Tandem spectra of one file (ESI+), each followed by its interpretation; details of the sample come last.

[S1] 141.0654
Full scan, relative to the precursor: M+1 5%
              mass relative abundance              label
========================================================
            56.614              0.089
            59.177              0.109
            62.708              0.086
            64.091              0.090
            72.443              0.122
            76.131              0.090
            78.358              0.180
            84.669              0.144
            88.460              0.173
            95.061              1.000          C5H7N2+
           115.537              0.119
           133.995              0.120
           137.549              0.100
Result: C6H9N2O2+; most likely C6H8N2O2 as [M+H]+. No structure assigned. RT = 474 s.
Possible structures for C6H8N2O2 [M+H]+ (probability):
0.32 Methylimidazoleacetic acid, Cn1cnc(CC(=O)O)c1
0.68 other

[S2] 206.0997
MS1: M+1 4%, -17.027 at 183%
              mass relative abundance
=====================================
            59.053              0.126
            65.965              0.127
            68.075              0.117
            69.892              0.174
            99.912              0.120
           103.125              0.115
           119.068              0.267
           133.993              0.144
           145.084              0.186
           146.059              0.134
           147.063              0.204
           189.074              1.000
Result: Ion formula C11H13N2O2+; adduct and structure open. The selected precursor is its M+1 isotope peak. RT = 501 s

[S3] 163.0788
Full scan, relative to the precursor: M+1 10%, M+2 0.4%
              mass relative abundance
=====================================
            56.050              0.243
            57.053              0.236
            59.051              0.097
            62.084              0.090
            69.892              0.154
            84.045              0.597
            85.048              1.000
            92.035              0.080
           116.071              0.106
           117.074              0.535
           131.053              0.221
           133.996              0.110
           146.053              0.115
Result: Ion formula C6H12NO4+; adduct and structure open. The selected precursor is its M+1 isotope peak. RT = 503 s

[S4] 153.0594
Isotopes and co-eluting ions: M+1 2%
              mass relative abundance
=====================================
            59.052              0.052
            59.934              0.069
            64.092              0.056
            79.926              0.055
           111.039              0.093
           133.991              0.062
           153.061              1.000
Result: Best ion formula, uncertain: C5H6N5O+. The selected precursor is its M+1 isotope peak. RT = 513 s

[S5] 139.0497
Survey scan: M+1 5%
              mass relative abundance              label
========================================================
            62.087              0.058
            65.091              0.047
            66.035              0.141           C4H4N+
            81.117              0.053
            92.111              0.058
            93.045              0.659          C5H5N2+
            95.061              0.245          C5H7N2+
           121.040              1.000         C6H5N2O+
           121.927              0.044
           133.996              0.086
           139.050              0.872        precursor
Result: Likely Urocanic acid, O=C(O)C=Cc1cnc[nH]1 (C6H6N2O2, [M+H]+). Class: Azoles. RT = 526 s.
Possible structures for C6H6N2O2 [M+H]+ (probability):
0.78 Urocanic acid, O=C(O)C=Cc1cnc[nH]1
0.22 other

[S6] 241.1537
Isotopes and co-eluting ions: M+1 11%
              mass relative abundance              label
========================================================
            58.066              0.309           C3H8N+
            69.894              0.036
            70.066              0.052           C4H8N+
            84.081              0.083          C5H10N+
           133.999              0.034
           241.154              1.000        precursor
Result: Ion formula C12H21N2O3+; adduct and structure open. RT = 530 s.
Possible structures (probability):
0.30 N,N-dimethyl-prolyl-proline, C[N+]1(C)CCCC1C(=O)N1CCCC1C(=O)O as [M]+
0.03 CN(C)CC1(C(=O)N2CCCC2C(=O)O)CC1 as [M+H]+ (in silico)
0.03 CN(C)CCC=CC(=O)N1CCCC1C(=O)O as [M+H]+ (in silico)
0.64 other

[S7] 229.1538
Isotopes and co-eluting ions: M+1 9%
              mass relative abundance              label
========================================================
            58.066              0.097           C3H8N+
            60.082              0.045          C3H10N+
            69.893              0.043
            70.066              0.403           C4H8N+
            82.956              0.037
           133.993              0.070
           142.086              0.080        C7H12NO2+
           177.841              0.035
           213.830              0.175
           229.155              1.000        precursor
Result: Best ion formula, uncertain: C11H21N2O3+. RT = 533 s

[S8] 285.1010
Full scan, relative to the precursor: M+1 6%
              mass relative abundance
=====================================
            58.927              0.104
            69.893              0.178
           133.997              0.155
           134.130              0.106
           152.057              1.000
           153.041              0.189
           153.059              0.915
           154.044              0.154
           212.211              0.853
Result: Ion formula C10H14N5O5+; adduct and structure open. The selected precursor is its M+1 isotope peak. RT = 543 s

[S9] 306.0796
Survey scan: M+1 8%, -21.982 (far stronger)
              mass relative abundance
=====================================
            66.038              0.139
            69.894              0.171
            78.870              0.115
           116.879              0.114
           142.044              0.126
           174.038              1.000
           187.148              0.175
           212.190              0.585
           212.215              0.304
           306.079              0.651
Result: Ion formula C10H13N5NaO5+; adduct and structure open. Another ion of the same compound would help confirm this. Much of the strong signal is not assigned to this ion. RT = 543 s

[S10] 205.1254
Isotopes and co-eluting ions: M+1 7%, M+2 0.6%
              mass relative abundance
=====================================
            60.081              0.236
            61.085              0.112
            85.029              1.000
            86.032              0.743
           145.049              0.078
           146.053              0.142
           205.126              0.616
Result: Ion formula C9H18NO4+; adduct and structure open. Class: Carboxylic acids and derivatives. The selected precursor is its M+1 isotope peak. RT = 568 s

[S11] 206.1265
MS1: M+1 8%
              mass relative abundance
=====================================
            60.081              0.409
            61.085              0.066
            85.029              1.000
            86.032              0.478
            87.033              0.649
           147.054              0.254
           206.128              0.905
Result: Losses from the precursor: C3H9N to 147.054. Formula: undetermined. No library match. RT = 571 s

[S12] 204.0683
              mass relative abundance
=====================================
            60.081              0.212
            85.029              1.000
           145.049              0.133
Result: Candidate ion formulas, none certain: C8H14NO3S+ (score 0.38, explains 58%). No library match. RT = 572 s

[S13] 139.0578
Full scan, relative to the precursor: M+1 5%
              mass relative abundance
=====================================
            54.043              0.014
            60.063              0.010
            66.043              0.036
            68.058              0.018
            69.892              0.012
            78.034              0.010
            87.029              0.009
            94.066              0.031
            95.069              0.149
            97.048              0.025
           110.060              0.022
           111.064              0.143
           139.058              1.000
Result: Ion formula C7H8NO2+; adduct and structure open. The selected precursor is its M+1 isotope peak. RT = 586 s

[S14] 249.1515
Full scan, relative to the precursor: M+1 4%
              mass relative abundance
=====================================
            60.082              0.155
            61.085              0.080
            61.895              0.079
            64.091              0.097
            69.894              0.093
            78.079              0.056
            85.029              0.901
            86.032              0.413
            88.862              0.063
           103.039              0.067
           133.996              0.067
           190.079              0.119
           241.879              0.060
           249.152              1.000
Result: A weak lead: CAR 4:0;O, C11H21NO5, [M+H]+. The selected precursor is its M+1 isotope peak. RT = 586 s

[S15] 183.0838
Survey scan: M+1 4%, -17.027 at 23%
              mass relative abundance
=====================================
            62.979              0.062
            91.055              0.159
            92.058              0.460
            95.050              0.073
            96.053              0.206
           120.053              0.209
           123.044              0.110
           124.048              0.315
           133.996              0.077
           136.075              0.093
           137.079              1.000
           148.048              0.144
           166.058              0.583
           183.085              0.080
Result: Ion formula C9H12NO3+; adduct and structure open. The selected precursor is its M+1 isotope peak. RT = 596 s

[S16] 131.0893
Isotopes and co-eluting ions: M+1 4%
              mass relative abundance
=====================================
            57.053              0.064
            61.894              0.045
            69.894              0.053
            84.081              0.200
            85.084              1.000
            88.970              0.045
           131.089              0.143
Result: Losses from the precursor: CH2O2 to 85.084. Formula: undetermined. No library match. RT = 605 s

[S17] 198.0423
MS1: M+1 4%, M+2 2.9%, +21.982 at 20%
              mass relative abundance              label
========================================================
            61.895              0.081
            62.979              0.086
            69.011              0.092
            70.066              0.326           C4H8N+
            88.973              0.063
            88.999              0.058
           108.012              0.069        C2H6NO2S+
           133.998              0.084
           141.873              0.060
           152.038              1.000       C4H10NO3S+
           174.972              0.067
           187.152              0.079
           198.043              0.138        precursor
Result: C5H12NO5S+; most likely C5H11NO5S as [M+H]+. No structure assigned. The call may need more than this one scan. RT = 607 s.
Possible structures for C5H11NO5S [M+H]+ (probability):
0.35 Tauropine, CC(NCCS(=O)(=O)O)C(=O)O
0.65 other

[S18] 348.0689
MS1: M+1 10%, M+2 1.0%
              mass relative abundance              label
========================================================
            69.893              0.043
            97.029              0.069          C5H5O2+
           133.991              0.041
           136.062              1.000 C5H6N5+ protonated adenine
           348.069              0.206        precursor
Result: Likely adenosine 5'-monophosphate, Nc1ncnc2c1ncn2C1OC(COP(=O)(O)O)C(O)C1O (C10H14N5O7P, [M+H]+). Class: Purine nucleotides. RT = 613 s.
Possible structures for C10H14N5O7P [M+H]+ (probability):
0.73 adenosine 5'-monophosphate, Nc1ncnc2c1ncn2C1OC(COP(=O)(O)O)C(O)C1O
0.05 2'-Adenylic acid, Nc1ncnc2c1ncn2C1OC(CO)C(O)C1OP(=O)(O)O
0.22 other

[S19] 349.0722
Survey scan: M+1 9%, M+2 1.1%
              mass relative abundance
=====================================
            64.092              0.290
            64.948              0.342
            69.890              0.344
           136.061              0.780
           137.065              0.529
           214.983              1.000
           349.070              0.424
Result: [M+H]+ of C10H14N5O7P; best candidate, uncertain: adenosine 5'-monophosphate, Nc1ncnc2c1ncn2C1OC(COP(=O)(O)O)C(O)C1O. The selected precursor is its M+1 isotope peak. RT = 614 s

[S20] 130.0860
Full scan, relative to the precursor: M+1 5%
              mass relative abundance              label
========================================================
            56.050              0.140           C3H6N+
            84.045              0.534          C4H6NO+
            84.081              1.000          C5H10N+
           130.086              0.150        precursor
Result: [M+H]+ of C6H11NO2; best candidate, uncertain: Pipecolic acid, O=C(O)C1CCCCN1. Class: Carboxylic acids and derivatives. RT = 621 s.
Possible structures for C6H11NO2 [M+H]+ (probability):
0.69 Pipecolic acid, O=C(O)C1CCCCN1
0.31 other

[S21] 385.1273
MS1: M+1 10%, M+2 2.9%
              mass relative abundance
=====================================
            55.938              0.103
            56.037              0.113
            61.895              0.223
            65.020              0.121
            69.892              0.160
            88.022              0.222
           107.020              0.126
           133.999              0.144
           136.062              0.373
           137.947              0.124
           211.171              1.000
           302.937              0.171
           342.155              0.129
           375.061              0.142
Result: Best ion formula, uncertain: C14H21N6O5S+. Much of the strong signal is not assigned to this ion. RT = 624 s

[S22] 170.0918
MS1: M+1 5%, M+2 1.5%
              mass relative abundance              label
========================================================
            69.893              0.087
            69.967              0.112
            83.061              0.221          C4H7N2+
           109.076              0.134          C6H9N2+
           124.087              1.000         C6H10N3+
           133.995              0.102
           137.834              0.078
           170.092              0.296        precursor
Result: Likely 1-Methyl-L-histidine, Cn1cnc(CC(N)C(=O)O)c1 (C7H11N3O2, [M+H]+). Class: Carboxylic acids and derivatives. RT = 639 s.
Possible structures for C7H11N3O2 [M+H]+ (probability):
0.83 1-Methyl-L-histidine, Cn1cnc(CC(N)C(=O)O)c1
0.17 other

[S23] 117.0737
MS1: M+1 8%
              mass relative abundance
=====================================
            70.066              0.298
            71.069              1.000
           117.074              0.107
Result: Best ion formula, uncertain: C5H10NO2+. The selected precursor is its M+1 isotope peak. RT = 644 s

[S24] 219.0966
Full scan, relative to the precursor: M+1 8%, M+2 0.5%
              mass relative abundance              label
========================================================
            56.050              0.185           C3H6N+
            64.091              0.111
            69.894              0.147
            84.045              0.958          C4H6NO+
            90.055              1.000         C3H8NO2+
           130.050              0.389         C5H8NO3+
           156.065              0.390
           176.876              0.083
           202.070              0.255        C8H12NO5+
           214.117              0.355
           219.097              0.215        precursor
Result: [M+H]+ of C8H14N2O5; best candidate, uncertain: CC(NC(=O)CCC(N)C(=O)O)C(=O)O. Class: Carboxylic acids and derivatives. RT = 673 s.
Possible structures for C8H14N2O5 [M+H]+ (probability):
0.65 CC(NC(=O)CCC(N)C(=O)O)C(=O)O
0.35 other

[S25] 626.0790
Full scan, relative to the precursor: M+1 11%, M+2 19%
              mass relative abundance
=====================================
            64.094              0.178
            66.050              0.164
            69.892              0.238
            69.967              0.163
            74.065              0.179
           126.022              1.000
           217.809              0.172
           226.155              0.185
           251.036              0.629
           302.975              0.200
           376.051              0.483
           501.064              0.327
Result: Candidate ion formulas, none certain: C17H28N3O18S2+ (score 0.25, explains 61%). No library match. RT = 680 s

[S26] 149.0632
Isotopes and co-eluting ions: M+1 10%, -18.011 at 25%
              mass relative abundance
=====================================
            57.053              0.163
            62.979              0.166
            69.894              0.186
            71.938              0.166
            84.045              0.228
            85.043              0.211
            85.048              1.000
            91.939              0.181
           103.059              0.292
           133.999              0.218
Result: Ion formula C5H10NO4+; adduct and structure open. The selected precursor is its M+1 isotope peak. RT = 680 s

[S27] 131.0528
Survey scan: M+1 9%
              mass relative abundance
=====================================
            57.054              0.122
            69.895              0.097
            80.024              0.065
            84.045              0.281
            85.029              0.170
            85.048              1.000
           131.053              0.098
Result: Ion formula C5H8NO3+; adduct and structure open. The selected precursor is its M+1 isotope peak. RT = 684 s

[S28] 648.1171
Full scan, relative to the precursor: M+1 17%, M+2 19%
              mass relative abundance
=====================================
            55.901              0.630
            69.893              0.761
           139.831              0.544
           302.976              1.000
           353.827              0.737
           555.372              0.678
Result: Likely inorganic or metal-containing ion. RT = 689 s

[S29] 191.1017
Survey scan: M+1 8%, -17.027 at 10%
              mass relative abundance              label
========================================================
            62.061              1.000          C2H8NO+
            62.088              0.163
            69.893              0.177
            84.045              0.624          C4H6NO+
           128.071              0.213        C6H10NO2+
           133.995              0.142
           173.092              0.162       C7H13N2O3+
           174.075              0.190
Result: [M+H]+ of C7H14N2O4; best candidate, uncertain: n5-(2-hydroxyethyl)-l-glutamine, NC(CCC(=O)NCCO)C(=O)O. Class: Carboxylic acids and derivatives. RT = 693 s.
Possible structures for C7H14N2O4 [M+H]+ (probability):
0.62 n5-(2-hydroxyethyl)-l-glutamine, NC(CCC(=O)NCCO)C(=O)O
0.12 2-amino-5-(2-aminoethoxy)-5-oxopentanoic acid, NCCOC(=O)CCC(N)C(=O)O
0.26 other

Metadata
Organism: Mus musculus
MS platform: Thermo Q Exactive Orbitrap
Sample metadata: treatment: L-serine; health: oxygen-induced retinopathy; time: postnatal day 17; strain: C57BL/6J; material: retina; dose: 0.6 ug/g body weight
Project: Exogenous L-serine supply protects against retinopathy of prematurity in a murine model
